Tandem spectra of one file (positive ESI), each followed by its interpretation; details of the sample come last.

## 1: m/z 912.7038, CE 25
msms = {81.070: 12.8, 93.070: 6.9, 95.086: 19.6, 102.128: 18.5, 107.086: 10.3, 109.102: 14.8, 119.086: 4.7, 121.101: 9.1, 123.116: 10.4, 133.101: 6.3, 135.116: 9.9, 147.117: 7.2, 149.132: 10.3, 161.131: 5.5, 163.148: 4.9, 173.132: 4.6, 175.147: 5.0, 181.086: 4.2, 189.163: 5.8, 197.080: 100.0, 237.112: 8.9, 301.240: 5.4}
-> C59H94NO6+; most likely C59H90O6 as [M+NH4]+. No structure assigned. Observed at 12.6 min.
Assigned peaks: 81.070 = C6H9+; 93.070 = C7H9+; 95.086 = C7H11+; 107.086 = C8H11+; 109.102 = C8H13+; 119.086 = C9H11+; 121.101 = C9H13+; 123.116 = C9H15+; 133.101 = C10H13+; 135.116 = C10H15+; 147.117 = C11H15+; 149.132 = C11H17+; 163.148 = C12H19+; 173.132 = C13H17+; 181.086 = C10H13O3+; 197.080 = C10H13O4+; 237.112 = C13H17O4+

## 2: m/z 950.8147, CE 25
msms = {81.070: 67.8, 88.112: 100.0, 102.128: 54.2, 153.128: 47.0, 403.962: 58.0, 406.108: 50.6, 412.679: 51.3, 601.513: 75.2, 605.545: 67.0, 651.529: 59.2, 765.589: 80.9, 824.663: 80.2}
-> Ion formula C61H108NO6+; adduct and structure open. Observed at 12.7 min.

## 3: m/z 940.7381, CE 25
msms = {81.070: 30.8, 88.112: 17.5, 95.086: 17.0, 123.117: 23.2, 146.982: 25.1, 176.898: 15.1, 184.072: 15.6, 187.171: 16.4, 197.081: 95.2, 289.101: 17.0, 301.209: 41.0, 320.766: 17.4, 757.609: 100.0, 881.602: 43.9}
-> Low-mass fragments fit 123.117 C9H15+, 95.086 C7H11+, 88.112 C5H14N+, 81.070 C6H9+. Observed at 12.7 min.

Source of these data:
Species: Mus musculus
Acquired on: Thermo Q Exactive Plus Orbitrap
Material: liver
Method: positive mode, reversed phase C18
Genotype: wild type
Time: 3 h NAC
Treatment: 24 h fasting then N-acetylcysteine
Sample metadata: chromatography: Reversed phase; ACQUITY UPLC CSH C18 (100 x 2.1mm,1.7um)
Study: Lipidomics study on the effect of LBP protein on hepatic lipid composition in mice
